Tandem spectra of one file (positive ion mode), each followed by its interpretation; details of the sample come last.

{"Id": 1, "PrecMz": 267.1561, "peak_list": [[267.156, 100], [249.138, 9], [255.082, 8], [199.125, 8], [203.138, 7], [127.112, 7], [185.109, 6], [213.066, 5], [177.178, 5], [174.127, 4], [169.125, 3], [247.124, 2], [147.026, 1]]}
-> Best ion formula, uncertain: C15H23O4+. A better scan would help confirm this. RT = 4.7 min

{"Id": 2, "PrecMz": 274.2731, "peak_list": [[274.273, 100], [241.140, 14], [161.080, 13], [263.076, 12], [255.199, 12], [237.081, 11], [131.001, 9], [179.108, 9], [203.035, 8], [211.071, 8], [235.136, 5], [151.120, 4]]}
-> Best ion formula, uncertain: C16H36NO2+. A better scan would help confirm this. RT = 4.7 min

{"Id": 3, "PrecMz": 239.1263, "peak_list": [[163.077, 100, "C10H11O2+ (loss of C3H8O2)"], [239.123, 12], [105.031, 12], [117.092, 9, "C6H13O2+"], [164.076, 9], [155.112, 6], [145.099, 5], [111.080, 5, "C7H11O+"], [163.027, 4], [106.072, 4], [195.139, 4], [147.076, 4], [157.081, 4], [233.072, 4]]}
-> Ion C13H19O4+, likely [M+H]+ of C13H18O4; structure open. Likely class: Benzene and substituted derivatives. A better scan would help confirm this. RT = 4.7 min.
Possible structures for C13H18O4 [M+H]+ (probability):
  1-(2-hydroxypropoxy)propan-2-yl benzoate, CC(O)COCC(C)OC(=O)c1ccccc1, p=17%
  1-(1-hydroxypropan-2-yloxy)propan-2-yl benzoate, CC(CO)OCC(C)OC(=O)c1ccccc1, p=8%
  2-(2-hydroxypropoxy)propyl benzoate, CC(O)COC(C)COC(=O)c1ccccc1, p=8%
  3-(3-hydroxypropoxy)propyl benzoate, O=C(OCCCOCCCO)c1ccccc1, p=5%
  2-(1-hydroxypropan-2-yloxy)propyl benzoate, CC(CO)OC(C)COC(=O)c1ccccc1, p=4%
  none of these, p=58%

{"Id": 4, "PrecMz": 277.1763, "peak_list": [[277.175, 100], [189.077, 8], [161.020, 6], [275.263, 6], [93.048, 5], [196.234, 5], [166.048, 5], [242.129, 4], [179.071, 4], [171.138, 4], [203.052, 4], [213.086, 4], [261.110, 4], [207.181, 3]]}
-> Best ion formula, uncertain: C15H26NaO3+. A better scan would help confirm this. RT = 4.8 min

{"Id": 5, "PrecMz": 332.1495, "peak_list": [[149.060, 100, "C9H9O2+"], [279.225, 32], [105.029, 14], [165.082, 14], [189.111, 14, "C9H17O4+"], [219.095, 12], [295.230, 11], [277.129, 11], [321.123, 10], [322.917, 10], [120.991, 10], [166.060, 10], [204.100, 10], [210.140, 9]]}
-> Best ion formula, uncertain: C18H22NO5+. RT = 4.8 min.
Possible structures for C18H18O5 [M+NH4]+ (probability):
  Diethylene glycol dibenzoate, O=C(OCCOCCOC(=O)c1ccccc1)c1ccccc1, p=20%
  none of these, p=80%

{"Id": 6, "PrecMz": 163.0746, "peak_list": [[163.075, 100, "precursor"], [105.033, 57, "C7H5O+ (loss of C3H6O)"], [154.967, 4]]}
-> Ion C10H11O2+, likely [M+H]+ of C10H10O2; structure open. A better scan would help confirm this. RT = 4.8 min.
Possible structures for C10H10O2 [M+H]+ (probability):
  Benzoylacetone, CC(=O)CC(=O)c1ccccc1, p=16%
  [6-(2-methoxyethenyl)cyclohexa-2,4-dien-1-ylidene]methanone, COC=CC1C=CC=CC1=C=O, p=5%
  Allyl benzoate, C=CCOC(=O)c1ccccc1, p=4%
  none of these, p=75%

{"Id": 7, "PrecMz": 332.1480, "peak_list": [[149.058, 100, "C9H9O2+"], [243.226, 11], [279.241, 11], [316.096, 10], [165.062, 10], [149.095, 9, "C10H13O+"], [263.079, 9], [123.034, 9], [93.066, 8], [197.158, 8], [289.188, 8], [226.068, 8], [111.117, 8, "C8H15+"], [155.093, 8]]}
-> Ion C18H22NO5+, likely [M+NH4]+ of C18H18O5; structure open. A better scan would help confirm this. RT = 4.8 min.
Possible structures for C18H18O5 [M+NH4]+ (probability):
  Diethylene glycol dibenzoate, O=C(OCCOCCOC(=O)c1ccccc1)c1ccccc1, p=32%
  none of these, p=68%

{"Id": 8, "PrecMz": 315.1221, "peak_list": [[149.059, 100, "C9H9O2+"], [150.064, 18], [105.033, 11, "C7H5O+ benzoyl"], [297.203, 5], [313.227, 3]]}
-> [M+H]+ of C18H18O5, probably Diethylene glycol dibenzoate, O=C(OCCOCCOC(=O)c1ccccc1)c1ccccc1. A better scan would help confirm this. RT = 4.8 min.
Possible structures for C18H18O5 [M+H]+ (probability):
  Diethylene glycol dibenzoate, O=C(OCCOCCOC(=O)c1ccccc1)c1ccccc1, p=87%
  none of these, p=13%

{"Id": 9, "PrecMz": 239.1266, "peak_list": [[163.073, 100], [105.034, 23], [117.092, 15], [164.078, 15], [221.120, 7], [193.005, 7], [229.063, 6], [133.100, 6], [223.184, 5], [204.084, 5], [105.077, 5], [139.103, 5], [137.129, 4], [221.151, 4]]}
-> The ion is C13H19O4+. A better scan would help confirm this. Some main peaks are unassigned, so the spectrum may be mixed. RT = 4.8 min

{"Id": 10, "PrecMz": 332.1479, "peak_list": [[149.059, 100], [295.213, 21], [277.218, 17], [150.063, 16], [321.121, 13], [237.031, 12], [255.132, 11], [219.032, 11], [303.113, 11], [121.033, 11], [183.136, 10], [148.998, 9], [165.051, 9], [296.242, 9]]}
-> Best ion formula, uncertain: C18H22NO5+. A better scan would help confirm this. RT = 4.8 min

{"Id": 11, "PrecMz": 247.1530, "peak_list": [[89.024, 100, "C3H5O3+"], [145.084, 66, "C7H13O3+"], [173.083, 51], [191.090, 26, "C8H15O5+ (loss of C4H8)"], [135.029, 21, "C4H7O5+"], [107.036, 21], [135.008, 6], [90.021, 6], [117.009, 6], [99.011, 6], [155.071, 4], [215.019, 4], [101.980, 3], [191.058, 3]]}
-> [M+H]+ of C12H22O5, probably dibutyl (s)-malate, CCCCOC(=O)CC(O)C(=O)OCCCC. RT = 4.8 min.
Possible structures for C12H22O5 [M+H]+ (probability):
  dibutyl (s)-malate, CCCCOC(=O)CC(O)C(=O)OCCCC, p=73%
  none of these, p=27%

{"Id": 12, "PrecMz": 297.2424, "peak_list": [[279.232, 100, "C18H31O2+ (loss of H2O)"], [280.228, 25], [95.084, 23, "C7H11+"], [113.092, 19], [173.136, 16], [257.255, 16], [243.205, 15], [97.102, 14, "C7H13+"], [263.239, 13], [123.046, 12, "C7H7O2+"], [197.011, 12], [105.036, 11], [261.215, 11], [114.104, 11]]}
-> Best ion formula, uncertain: C18H33O3+. RT = 4.9 min

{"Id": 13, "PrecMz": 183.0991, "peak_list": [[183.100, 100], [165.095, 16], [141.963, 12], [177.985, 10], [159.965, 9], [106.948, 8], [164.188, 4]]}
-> Best ion formula, uncertain: C10H15O3+. A better scan would help confirm this. RT = 4.9 min

{"Id": 14, "PrecMz": 297.2430, "peak_list": [[279.232, 100, "C18H31O2+ (loss of H2O)"], [279.201, 35], [261.220, 34, "C18H29O+ (loss of 2 H2O)"], [297.243, 28, "precursor"], [127.113, 19, "C8H15O+"], [280.228, 17], [262.222, 17], [109.100, 15, "C8H13+"], [175.094, 15], [121.101, 11, "C9H13+"], [95.090, 11], [135.117, 10, "C10H15+"], [233.204, 10], [279.144, 10]]}
-> Best ion formula, uncertain: C18H33O3+. Likely class: Fatty Acyls. RT = 4.9 min

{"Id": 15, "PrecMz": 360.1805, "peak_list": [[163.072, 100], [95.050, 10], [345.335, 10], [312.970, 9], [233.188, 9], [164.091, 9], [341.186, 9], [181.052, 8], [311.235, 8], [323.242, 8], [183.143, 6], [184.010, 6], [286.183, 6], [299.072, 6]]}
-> The ion is C20H26NO5+. A better scan would help confirm this. Some main peaks are unassigned, so the spectrum may be mixed. RT = 4.9 min

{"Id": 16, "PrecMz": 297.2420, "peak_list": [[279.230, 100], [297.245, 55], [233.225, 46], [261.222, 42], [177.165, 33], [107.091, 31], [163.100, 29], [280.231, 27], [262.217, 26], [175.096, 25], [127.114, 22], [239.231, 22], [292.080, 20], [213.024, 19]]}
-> The ion is C18H33O3+. Some main peaks are unassigned, so the spectrum may be mixed. RT = 4.9 min

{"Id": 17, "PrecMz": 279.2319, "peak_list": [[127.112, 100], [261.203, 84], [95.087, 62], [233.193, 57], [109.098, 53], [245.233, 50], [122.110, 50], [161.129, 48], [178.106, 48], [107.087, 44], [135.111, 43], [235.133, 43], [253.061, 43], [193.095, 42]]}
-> Best ion formula, uncertain: C18H31O2+. RT = 4.9 min

{"Id": 18, "PrecMz": 211.0962, "peak_list": [[149.059, 100, "C9H9O2+ (loss of C2H6O2)"], [105.030, 20], [150.058, 17], [175.110, 7], [113.052, 4], [197.012, 4], [211.098, 4, "precursor"], [106.039, 3], [123.115, 3]]}
-> [M+H]+ of C11H14O4, probably 2-(2-Hydroxyethoxy)ethyl benzoate, O=C(OCCOCCO)c1ccccc1. Likely class: Benzene and substituted derivatives. A better scan would help confirm this. RT = 5.0 min.
Possible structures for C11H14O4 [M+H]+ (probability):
  2-(2-Hydroxyethoxy)ethyl benzoate, O=C(OCCOCCO)c1ccccc1, p=76%
  none of these, p=24%

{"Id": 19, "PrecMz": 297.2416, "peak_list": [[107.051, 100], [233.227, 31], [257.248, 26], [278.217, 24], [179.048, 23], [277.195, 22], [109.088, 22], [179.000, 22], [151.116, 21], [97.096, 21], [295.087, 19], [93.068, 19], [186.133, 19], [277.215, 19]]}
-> Best ion formula, uncertain: C18H33O3+. Some main peaks are unassigned, so the spectrum may be mixed. RT = 5.0 min

{"Id": 20, "PrecMz": 239.1273, "peak_list": [[163.074, 100, "C10H11O2+ (loss of C3H8O2)"], [105.034, 15, "C7H5O+"], [164.064, 11], [117.093, 11, "C6H13O2+"], [239.126, 8, "precursor"], [123.047, 7], [117.080, 5], [121.102, 5, "C9H13+"], [149.091, 5], [123.103, 5], [125.099, 4], [220.153, 4], [223.135, 4], [85.102, 4]]}
-> Ion C13H19O4+, likely [M+H]+ of C13H18O4; structure open. Likely class: Benzene and substituted derivatives. A better scan would help confirm this. RT = 5.0 min.
Possible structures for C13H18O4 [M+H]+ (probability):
  1-(2-hydroxypropoxy)propan-2-yl benzoate, CC(O)COCC(C)OC(=O)c1ccccc1, p=30%
  3-(3-hydroxypropoxy)propyl benzoate, O=C(OCCCOCCCO)c1ccccc1, p=11%
  2-(2-hydroxypropoxy)propyl benzoate, CC(O)COC(C)COC(=O)c1ccccc1, p=5%
  1-(1-hydroxypropan-2-yloxy)propan-2-yl benzoate, CC(CO)OCC(C)OC(=O)c1ccccc1, p=5%
  2-(1-hydroxypropan-2-yloxy)propyl benzoate, CC(CO)OC(C)COC(=O)c1ccccc1, p=3%
  none of these, p=46%

{"Id": 21, "PrecMz": 239.1274, "peak_list": [[163.076, 100, "C10H11O2+ (loss of C3H8O2)"], [105.030, 22], [239.125, 11], [164.085, 10], [123.043, 9, "C7H7O2+"], [99.087, 7], [164.063, 7], [81.076, 6], [91.031, 6], [226.130, 6], [193.172, 6], [221.182, 6], [163.033, 6], [215.068, 5]]}
-> Ion C13H19O4+, likely [M+H]+ of C13H18O4; structure open. Likely class: Benzene and substituted derivatives. A better scan would help confirm this. RT = 5.1 min.
Possible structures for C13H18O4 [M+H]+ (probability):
  1-(2-hydroxypropoxy)propan-2-yl benzoate, CC(O)COCC(C)OC(=O)c1ccccc1, p=30%
  3-(3-hydroxypropoxy)propyl benzoate, O=C(OCCCOCCCO)c1ccccc1, p=11%
  2-(2-hydroxypropoxy)propyl benzoate, CC(O)COC(C)COC(=O)c1ccccc1, p=5%
  1-(1-hydroxypropan-2-yloxy)propan-2-yl benzoate, CC(CO)OCC(C)OC(=O)c1ccccc1, p=5%
  2-(1-hydroxypropan-2-yloxy)propyl benzoate, CC(CO)OC(C)COC(=O)c1ccccc1, p=3%
  none of these, p=46%

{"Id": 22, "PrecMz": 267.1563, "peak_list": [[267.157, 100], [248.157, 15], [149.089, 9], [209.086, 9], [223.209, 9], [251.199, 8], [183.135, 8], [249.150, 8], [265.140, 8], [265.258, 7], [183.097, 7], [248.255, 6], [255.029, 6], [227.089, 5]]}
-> Best ion formula, uncertain: C15H23O4+. A better scan would help confirm this. RT = 5.1 min

{"Id": 23, "PrecMz": 343.1515, "peak_list": [[163.075, 100, "C10H11O2+"], [105.030, 18], [164.077, 11], [149.060, 9, "C9H9O2+"], [163.043, 8], [177.044, 5], [164.042, 4]]}
-> [M+H]+ of C20H22O5; a weak lead is Di(propylene glycol) dibenzoate, CC(COCC(C)OC(=O)c1ccccc1)OC(=O)c1ccccc1 or something close to it. A better scan would help confirm this. RT = 5.1 min.
Possible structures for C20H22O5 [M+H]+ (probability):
  Di(propylene glycol) dibenzoate, CC(COCC(C)OC(=O)c1ccccc1)OC(=O)c1ccccc1, p=39%
  2-(2-benzoyloxypropoxy)propyl benzoate, CC(COC(=O)c1ccccc1)OCC(C)OC(=O)c1ccccc1, p=8%
  3-(3-benzoyloxypropoxy)propyl benzoate, O=C(OCCCOCCCOC(=O)c1ccccc1)c1ccccc1, p=5%
  none of these, p=48%

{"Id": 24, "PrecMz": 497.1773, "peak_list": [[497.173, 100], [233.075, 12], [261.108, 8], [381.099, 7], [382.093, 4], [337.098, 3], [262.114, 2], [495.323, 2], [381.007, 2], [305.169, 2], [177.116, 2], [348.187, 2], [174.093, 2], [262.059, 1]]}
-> The ion is C25H30NaO9+. A better scan would help confirm this. RT = 5.1 min

{"Id": 25, "PrecMz": 359.1480, "peak_list": [[163.075, 100, "C10H11O2+"], [105.033, 18, "C7H5O+"], [191.069, 18, "C11H11O3+"], [263.116, 17], [185.115, 17], [208.056, 15], [357.202, 14], [171.114, 14], [191.041, 13], [179.068, 12], [150.059, 11], [195.104, 11, "C11H15O3+"], [245.090, 10], [106.039, 10]]}
-> Ion C20H23O6+, likely [M+H]+ of C20H22O6; structure open. A better scan would help confirm this. RT = 5.1 min

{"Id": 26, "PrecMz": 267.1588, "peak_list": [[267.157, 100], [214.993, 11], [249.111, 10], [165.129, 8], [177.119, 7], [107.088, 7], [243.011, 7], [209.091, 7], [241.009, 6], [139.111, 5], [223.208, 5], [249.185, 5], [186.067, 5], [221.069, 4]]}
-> Best ion formula, uncertain: C15H23O4+. A better scan would help confirm this. RT = 5.1 min

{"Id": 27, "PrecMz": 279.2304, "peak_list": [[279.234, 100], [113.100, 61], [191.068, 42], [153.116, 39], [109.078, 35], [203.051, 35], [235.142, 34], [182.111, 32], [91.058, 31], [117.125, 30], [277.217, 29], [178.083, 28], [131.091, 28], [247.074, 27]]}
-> Best ion formula, uncertain: C18H31O2+. A better scan would help confirm this. RT = 5.1 min

{"Id": 28, "PrecMz": 343.1541, "peak_list": [[163.076, 100, "C10H11O2+"], [105.036, 20], [149.063, 14], [133.028, 11, "C8H5O2+"], [177.052, 10], [341.233, 9], [149.036, 8], [164.080, 7], [249.132, 7], [164.059, 7], [259.174, 6], [165.075, 6, "C6H13O5+"], [264.073, 6], [134.023, 6]]}
-> Tentatively Di(propylene glycol) dibenzoate, CC(COCC(C)OC(=O)c1ccccc1)OC(=O)c1ccccc1 (C20H22O5, [M+H]+). RT = 5.1 min.
Possible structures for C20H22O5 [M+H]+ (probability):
  Di(propylene glycol) dibenzoate, CC(COCC(C)OC(=O)c1ccccc1)OC(=O)c1ccccc1, p=52%
  2-(2-benzoyloxypropoxy)propyl benzoate, CC(COC(=O)c1ccccc1)OCC(C)OC(=O)c1ccccc1, p=3%
  none of these, p=45%

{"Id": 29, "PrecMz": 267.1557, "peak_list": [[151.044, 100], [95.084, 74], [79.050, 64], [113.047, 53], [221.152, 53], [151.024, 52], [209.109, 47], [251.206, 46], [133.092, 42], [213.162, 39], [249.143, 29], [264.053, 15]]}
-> Best ion formula, uncertain: C15H23O4+. A better scan would help confirm this. RT = 5.2 min

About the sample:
Species: Homo sapiens
Acquired on: maXis
Clinical group: deceased
Extract: 80% methanol
Treatment: decomposition of donor body outdoors
Material: skin swab
Method: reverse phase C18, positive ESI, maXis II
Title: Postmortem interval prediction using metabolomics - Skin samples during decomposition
